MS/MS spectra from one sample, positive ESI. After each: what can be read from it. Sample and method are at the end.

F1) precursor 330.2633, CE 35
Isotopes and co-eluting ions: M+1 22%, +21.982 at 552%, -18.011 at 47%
57.034 36 C3H5O+
67.055 85 C5H7+
69.071 41 C5H9+
79.055 99 C6H7+
81.070 100 C6H9+
87.044 39 C4H7O2+
91.055 82 C7H7+
93.070 77 C7H9+
95.050 41 C6H7O+
95.086 39 C7H11+
99.044 36 C5H7O2+
105.070 49 C8H9+
107.050 50 C7H7O+
107.086 54 C8H11+
109.065 78 C7H9O+
109.102 57 C8H13+
117.070 49 C9H9+
119.086 43 C9H11+
121.065 56 C8H9O+
123.081 54 C8H11O+
123.117 44 C9H15+
129.070 44 C10H9+
131.086 46 C10H11+
135.081 36 C9H11O+
143.086 54 C11H11+
145.101 39 C11H13+
147.081 47 C10H11O+
149.060 61 C9H9O2+
161.096 77 C11H13O+
189.112 45 C9H17O4+
277.217 62 C18H29O2+ (loss of 2 H2O + NH3)
295.226 59
312.166 60
312.243 50
313.180 54
330.264 48 C18H36NO4+ (precursor)
Result: Ion formula probably C18H36NO4+. Retention 1.6 min.

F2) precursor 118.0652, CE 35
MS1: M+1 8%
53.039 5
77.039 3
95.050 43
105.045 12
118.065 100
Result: Ion formula probably C8H8N+. Retention 1.6 min.

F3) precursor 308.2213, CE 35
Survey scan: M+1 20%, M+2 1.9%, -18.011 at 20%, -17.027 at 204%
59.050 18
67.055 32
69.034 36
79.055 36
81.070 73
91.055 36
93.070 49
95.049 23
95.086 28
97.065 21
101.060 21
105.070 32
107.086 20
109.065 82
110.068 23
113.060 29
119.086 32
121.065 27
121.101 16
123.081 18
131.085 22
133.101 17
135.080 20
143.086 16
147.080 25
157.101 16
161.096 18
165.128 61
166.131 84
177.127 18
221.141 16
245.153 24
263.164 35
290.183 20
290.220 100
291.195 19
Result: Losses from the precursor: NH3 to 291.195, C2H7N to 263.164. By mass alone: 165.128 C11H17O+, 133.101 C10H13+, 131.085 C10H11+, 123.081 C8H11O+, 121.101 C9H13+, 121.065 C8H9O+, 119.086 C9H11+, 113.060 C6H9O2+, 109.065 C7H9O+, 107.086 C8H11+, 105.070 C8H9+, 101.060 C5H9O2+, 97.065 C6H9O+, 95.086 C7H11+, 95.049 C6H7O+, 93.070 C7H9+, 91.055 C7H7+, 81.070 C6H9+, 79.055 C6H7+, 67.055 C5H7+, 59.050 C3H7O+. Possible markers: 91.055 (benzyl or tropylium). Retention 1.6 min.

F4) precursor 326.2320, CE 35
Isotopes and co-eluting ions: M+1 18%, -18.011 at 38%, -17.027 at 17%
59.050 22 C3H7O+
67.055 36 C5H7+
69.071 30 C5H9+
79.055 45 C6H7+
81.070 58 C6H9+
91.055 41 C7H7+
93.070 44 C7H9+
95.049 17 C6H7O+
95.086 43 C7H11+
99.081 20 C6H11O+
105.070 31 C8H9+
107.086 32 C8H11+
117.070 29 C9H9+
119.086 32 C9H11+
121.101 24 C9H13+
123.081 19 C8H11O+
129.070 16 C10H9+
131.086 31 C10H11+
133.101 30 C10H13+
143.085 15 C11H11+
145.101 38 C11H13+
147.117 17 C11H15+
151.075 14 C9H11O2+
157.101 22 C12H13+
159.117 21 C12H15+
163.111 14 C11H15O+
165.127 16 C11H17O+
166.131 22
171.117 23 C13H15+
175.112 17 C12H15O+
215.009 45
255.174 16 C18H23O+ (loss of H9NO3)
273.184 39
290.220 36
308.208 17
308.229 100
Result: C18H32NO4+; most likely C18H28O4 as [M+NH4]+. No structure assigned. Retention 1.6 min.

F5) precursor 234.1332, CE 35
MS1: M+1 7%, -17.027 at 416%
57.070 6 C4H9+
67.055 5 C5H7+
83.050 4 C5H7O+
91.055 13 C7H7+
92.058 7
101.060 5 C5H9O2+
106.073 6
111.044 20 C6H7O2+
112.074 23
119.086 7 C9H11+
120.089 8
129.055 6 C6H9O3+
131.085 5
132.089 10
144.993 96
155.070 27 C8H11O3+ (loss of C2H9NO2)
173.081 31 C8H13O4+ (loss of C2H7NO)
174.135 10
178.123 17
186.020 5
186.185 4
187.883 4
198.136 8
199.096 4 C10H15O4+ (loss of H2O + NH3)
216.146 6
217.107 100 C10H17O5+ (loss of NH3)
218.153 5
Result: [M+NH4]+ of C10H16O5, probably Lactone G (AA-DEG), O=C1CCCCC(=O)OCCOCCO1. Retention 1.6 min.
Ranked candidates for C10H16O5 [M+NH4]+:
74% Lactone G (AA-DEG), O=C1CCCCC(=O)OCCOCCO1
3% 9,10-dimethyl-1,4,7-trioxacycloundecane-8,11-dione, CC1C(=O)OCCOCCOC(=O)C1C
23% not listed

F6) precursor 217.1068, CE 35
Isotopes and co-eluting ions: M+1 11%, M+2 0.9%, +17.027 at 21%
55.055 8 C4H7+
83.050 25 C5H7O+
89.060 11 C4H9O2+
101.060 16 C5H9O2+
111.044 56 C6H7O2+
127.075 7 C7H11O2+ (loss of C3H6O3)
129.055 20 C6H9O3+ (loss of C4H8O2)
155.070 100 C8H11O3+ (loss of C2H6O2)
157.101 6
173.081 73 C8H13O4+ (loss of C2H4O)
199.096 9 C10H15O4+ (loss of H2O)
217.107 92 C10H17O5+ (precursor)
Result: Tentatively Lactone G (AA-DEG), O=C1CCCCC(=O)OCCOCCO1 (C10H16O5, [M+H]+). Retention 1.7 min.
Ranked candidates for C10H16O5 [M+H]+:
62% Lactone G (AA-DEG), O=C1CCCCC(=O)OCCOCCO1
38% not listed

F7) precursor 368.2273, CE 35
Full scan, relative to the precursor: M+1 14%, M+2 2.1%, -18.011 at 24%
67.055 15 C5H7+
79.055 16 C6H7+
81.034 9 C5H5O+
81.070 15 C6H9+
91.055 16 C7H7+
93.070 22 C7H9+
95.050 8 C6H7O+
95.086 12 C7H11+
97.065 9 C6H9O+
99.044 10 C5H7O2+
105.070 15 C8H9+
107.050 9 C7H7O+
107.086 10 C8H11+
109.065 11 C7H9O+
111.044 11 C6H7O2+
111.081 8 C7H11O+
117.070 19 C9H9+
119.086 12 C9H11+
123.081 7 C8H11O+
129.070 9 C10H9+
131.086 13 C10H11+
145.101 10 C11H13+
147.117 8 C11H15+
149.096 7 C10H13O+
155.070 12 C8H11O3+
169.101 7 C13H13+
173.081 17 C8H13O4+
187.112 7 C13H15O+
199.112 7 C14H15O+
217.107 100
261.134 7
297.184 8
315.195 8
323.170 22
333.205 7
368.225 15 C16H34NO8+ (precursor)
Result: Ion formula probably C16H34NO8+. The call may need more than this one scan. Retention 1.7 min.

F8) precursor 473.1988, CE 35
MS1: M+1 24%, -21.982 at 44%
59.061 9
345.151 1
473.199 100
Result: Composition C20H34NaO11+; not identified further. Another ion of the same compound would help confirm this. Retention 1.7 min.

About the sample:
Mass spectrometer: Q Exactive
Study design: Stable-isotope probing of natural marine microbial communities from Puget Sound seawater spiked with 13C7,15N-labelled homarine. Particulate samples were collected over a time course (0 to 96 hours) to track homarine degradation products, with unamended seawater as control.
Sample: treatment: 13C7,15N-labelled homarine; latitude and longitude as deposited: 48.15 N, 123.01 W; material: marine particulate matter on filter; method: HILIC positive mode DDA; time: 48 hours; setting: Puget Sound seawater, 8 m depth, summer; dose: 90 nM
Project: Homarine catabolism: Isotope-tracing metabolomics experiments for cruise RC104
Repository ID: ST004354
